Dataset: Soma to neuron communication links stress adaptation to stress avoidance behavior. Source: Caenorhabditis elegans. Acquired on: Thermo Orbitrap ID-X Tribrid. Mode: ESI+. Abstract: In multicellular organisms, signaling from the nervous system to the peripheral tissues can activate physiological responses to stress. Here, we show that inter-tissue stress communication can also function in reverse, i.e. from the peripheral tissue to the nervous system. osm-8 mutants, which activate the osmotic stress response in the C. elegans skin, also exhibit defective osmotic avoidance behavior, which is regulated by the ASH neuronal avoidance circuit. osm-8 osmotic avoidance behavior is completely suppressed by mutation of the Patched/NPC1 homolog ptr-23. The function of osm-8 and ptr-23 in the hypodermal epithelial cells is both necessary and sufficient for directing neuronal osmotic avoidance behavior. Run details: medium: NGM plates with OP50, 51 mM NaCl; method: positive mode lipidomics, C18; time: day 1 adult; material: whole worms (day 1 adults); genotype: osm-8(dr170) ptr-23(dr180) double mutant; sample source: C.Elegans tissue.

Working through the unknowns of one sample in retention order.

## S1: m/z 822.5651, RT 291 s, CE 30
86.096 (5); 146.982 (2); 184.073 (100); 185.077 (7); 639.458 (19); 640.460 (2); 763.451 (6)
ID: Probably PC 38:6;O, C46H80NO9P, as [M+H]+.
Fragment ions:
  86.096: C5H12N+
  184.073: C5H15NO4P+
  639.458: C33H68O9P+

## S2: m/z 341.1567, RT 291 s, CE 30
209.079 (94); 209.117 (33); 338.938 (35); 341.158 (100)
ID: Ion formula probably C15H26NaO7+. A better scan would help confirm this.

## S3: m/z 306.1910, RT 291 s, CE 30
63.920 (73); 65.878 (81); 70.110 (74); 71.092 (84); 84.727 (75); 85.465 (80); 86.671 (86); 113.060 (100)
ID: Ion formula probably C14H28NO6+. Some main peaks are unassigned, so the spectrum may be mixed.

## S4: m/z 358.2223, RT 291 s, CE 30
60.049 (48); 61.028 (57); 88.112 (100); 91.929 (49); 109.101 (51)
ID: Ion formula probably C18H32NO6+. The spectrum may be mixed.
Fragment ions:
  61.028: C2H5O2+
  88.112: C5H14N+
  109.101: C8H13+

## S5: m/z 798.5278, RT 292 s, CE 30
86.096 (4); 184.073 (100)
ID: Ion formula probably C43H77NO10P+. Class: Glycerophospholipids.
Fragment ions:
  184.073: C5H15NO4P+

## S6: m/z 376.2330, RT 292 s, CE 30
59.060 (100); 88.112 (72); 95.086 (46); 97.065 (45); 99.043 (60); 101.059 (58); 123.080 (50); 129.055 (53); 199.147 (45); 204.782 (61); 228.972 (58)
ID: Ion formula probably C18H34NO7+. A better scan would help confirm this.
Fragment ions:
  88.112: C5H14N+
  95.086: C7H11+
  97.065: C6H9O+
  99.043: C5H7O2+
  101.059: C5H9O2+
  123.080: C8H11O+
  129.055: C6H9O3+
  199.147: C15H19+

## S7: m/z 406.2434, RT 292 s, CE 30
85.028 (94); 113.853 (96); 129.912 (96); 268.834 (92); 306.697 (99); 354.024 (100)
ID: Ion formula probably C19H36NO8+. A better scan would help confirm this. Some main peaks are unassigned, so the spectrum may be mixed.

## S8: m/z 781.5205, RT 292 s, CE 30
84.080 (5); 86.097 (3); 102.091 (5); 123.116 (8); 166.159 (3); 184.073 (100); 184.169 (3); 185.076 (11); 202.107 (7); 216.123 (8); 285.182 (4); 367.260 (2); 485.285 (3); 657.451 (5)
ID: Ion formula probably C43H75NO9P+. Class: Glycerophospholipids. The selected precursor is its M+1 isotope peak. The spectrum may be mixed.

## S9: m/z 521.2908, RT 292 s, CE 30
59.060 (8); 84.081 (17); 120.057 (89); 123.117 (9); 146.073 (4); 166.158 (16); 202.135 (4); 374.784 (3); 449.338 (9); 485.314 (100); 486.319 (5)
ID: Neutral losses: HCl to 485.314. Small ions: 166.158 C11H20N+, 123.117 C9H15+, 84.081 C5H10N+, 59.060 C2H7N2+. Commonly read as 84.081 (lysine or pipecolate immonium), though other structures fit.

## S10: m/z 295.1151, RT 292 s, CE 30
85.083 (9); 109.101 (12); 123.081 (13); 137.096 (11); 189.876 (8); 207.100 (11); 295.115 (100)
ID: C13H20NaO6+; most likely C13H20O6 as [M+Na]+. No structure assigned. This ion alone may not settle the call.
Fragment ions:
  109.101: C8H13+
  123.081: C8H11O+
  137.096: C9H13O+
  207.100: C10H16NaO3+ (loss of C3H4O3)
  295.115: C13H20NaO6+ (precursor)

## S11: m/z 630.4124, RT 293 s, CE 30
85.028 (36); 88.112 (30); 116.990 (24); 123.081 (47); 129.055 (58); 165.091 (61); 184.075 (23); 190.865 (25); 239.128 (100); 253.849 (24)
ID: Tentative formulas, best first: C33H61NO8P+ (score 0.75, explains 77%). The first would be C33H60NO8P as [M+H]+. If C33H61NO8P+: fragments: 239.128 C13H19O4+, 184.075 C12H10NO+, 165.091 C10H13O2+, 129.055 C6H9O3+, 123.081 C8H11O+, 88.112 C5H14N+, 85.028 C4H5O2+.

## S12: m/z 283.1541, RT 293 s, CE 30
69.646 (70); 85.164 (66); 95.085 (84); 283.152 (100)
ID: Ion formula probably C15H23O5+. A better scan would help confirm this. The spectrum may be mixed.

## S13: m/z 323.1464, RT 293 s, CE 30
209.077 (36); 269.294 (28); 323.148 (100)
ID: Ion formula probably C15H24NaO6+. This ion alone may not settle the call.

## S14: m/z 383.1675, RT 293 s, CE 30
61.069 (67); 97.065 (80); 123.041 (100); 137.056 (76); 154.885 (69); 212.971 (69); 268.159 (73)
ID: Composition C17H28NaO8+; not identified further. This ion alone may not settle the call. The spectrum may be mixed.

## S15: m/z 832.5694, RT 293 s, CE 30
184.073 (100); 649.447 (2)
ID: Ion formula probably C44H83NO11P+. Class: Glycerophospholipids.
Fragment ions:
  184.073: C5H15NO4P+
Candidates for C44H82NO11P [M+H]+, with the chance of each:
  0.10 p-isopgf2-pc, CCCCCCCCCCCCCCCC(=O)OCC(COP(=O)([O-])OCC[N+](C)(C)C)OC(=O)CCCC=CCC1C(O)CC(O)C1C=CC(O)CCCCC
  0.03 CCCCCCCCCCCCCCCC(=O)OC(COC(=O)CCCCCCC1C(O)CC(=O)C1C=CC(O)CCCCC)COP(=O)([O-])OCC[N+](C)(C)C
  0.87 not listed

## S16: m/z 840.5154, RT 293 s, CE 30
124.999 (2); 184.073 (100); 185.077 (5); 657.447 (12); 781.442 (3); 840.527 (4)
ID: Ion formula probably C46H76NNaO9P+. Class: Glycerophospholipids. This ion alone may not settle the call. The spectrum may be mixed.

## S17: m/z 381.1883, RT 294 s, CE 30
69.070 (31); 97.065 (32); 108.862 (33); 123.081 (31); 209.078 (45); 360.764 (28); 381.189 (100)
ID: Ion formula probably C18H30NaO7+. This ion alone may not settle the call. The spectrum may be mixed.
Fragment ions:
  69.070: C5H9+
  97.065: C6H9O+
  123.081: C8H11O+
  209.078: C9H14NaO4+
  381.189: C18H30NaO7+ (precursor)

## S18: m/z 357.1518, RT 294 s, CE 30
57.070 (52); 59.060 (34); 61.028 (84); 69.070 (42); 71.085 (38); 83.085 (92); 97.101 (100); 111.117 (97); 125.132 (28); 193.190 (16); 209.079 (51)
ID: Tentative formulas, best first: C13H21N6O6+ (score 0.57, explains 95%). The first would be C13H20N6O6 as [M+H]+. If C13H21N6O6+: peaks explained: 125.132 C9H17+, 111.117 C8H15+, 97.101 C7H13+, 83.085 C6H11+, 71.085 C5H11+, 69.070 C5H9+, 61.028 C2H5O2+, 59.060 C2H7N2+, 57.070 C4H9+. The spectrum may be mixed.

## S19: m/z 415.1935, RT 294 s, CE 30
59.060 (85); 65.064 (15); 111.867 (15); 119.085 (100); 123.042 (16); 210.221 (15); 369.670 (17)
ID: Small ions: 119.085 C9H11+, 59.060 C2H7N2+. The spectrum may be mixed.

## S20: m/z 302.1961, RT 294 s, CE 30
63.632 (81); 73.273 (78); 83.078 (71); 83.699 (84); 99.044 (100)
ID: Ion formula probably C15H28NO5+. A better scan would help confirm this. Some main peaks are unassigned, so the spectrum may be mixed.

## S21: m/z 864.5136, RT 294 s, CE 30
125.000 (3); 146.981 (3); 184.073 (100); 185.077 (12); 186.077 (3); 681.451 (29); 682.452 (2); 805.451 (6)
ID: Ion formula probably C45H80KNO10P+. This ion alone may not settle the call. The spectrum may be mixed.
Fragment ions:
  681.451: C43H64KNO3+•

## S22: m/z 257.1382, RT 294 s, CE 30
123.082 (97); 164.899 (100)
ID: Ion formula probably C13H21O5+. This ion alone may not settle the call. The spectrum may be mixed.

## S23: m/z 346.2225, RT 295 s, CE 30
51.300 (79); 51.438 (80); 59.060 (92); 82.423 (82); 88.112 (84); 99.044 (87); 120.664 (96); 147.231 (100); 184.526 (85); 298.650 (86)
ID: Ion formula probably C17H32NO6+. A better scan would help confirm this. Some main peaks are unassigned, so the spectrum may be mixed.

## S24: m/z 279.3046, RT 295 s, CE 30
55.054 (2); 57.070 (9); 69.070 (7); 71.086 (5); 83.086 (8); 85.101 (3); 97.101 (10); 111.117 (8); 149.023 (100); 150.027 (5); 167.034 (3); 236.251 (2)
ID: Composition C20H39+; not identified further. This ion alone may not settle the call. Some main peaks are unassigned, so the spectrum may be mixed. The spectrum may be mixed.

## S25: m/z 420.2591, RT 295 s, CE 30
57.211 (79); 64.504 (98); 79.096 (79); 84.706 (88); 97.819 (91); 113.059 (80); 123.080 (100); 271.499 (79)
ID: Ion formula probably C20H38NO8+. Some main peaks are unassigned, so the spectrum may be mixed.

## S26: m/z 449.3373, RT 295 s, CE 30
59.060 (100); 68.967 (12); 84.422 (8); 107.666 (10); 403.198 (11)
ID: Ion formula probably C26H45N2O4+.
Fragment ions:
  59.060: C2H7N2+

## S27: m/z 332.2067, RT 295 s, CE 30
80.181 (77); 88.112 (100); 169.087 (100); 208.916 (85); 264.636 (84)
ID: Ion formula probably C16H30NO6+. A better scan would help confirm this. Some main peaks are unassigned, so the spectrum may be mixed.

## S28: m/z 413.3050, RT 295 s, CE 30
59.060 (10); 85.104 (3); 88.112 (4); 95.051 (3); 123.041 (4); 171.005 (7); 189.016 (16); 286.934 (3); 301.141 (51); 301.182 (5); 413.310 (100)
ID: Small ions: 88.112 C5H14N+, 59.060 C2H7N2+. The spectrum may be mixed.

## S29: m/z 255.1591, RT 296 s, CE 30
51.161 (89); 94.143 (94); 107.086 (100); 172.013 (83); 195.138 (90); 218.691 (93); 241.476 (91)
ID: Composition C14H23O4+; not identified further. A better scan would help confirm this. Some main peaks are unassigned, so the spectrum may be mixed. The spectrum may be mixed.
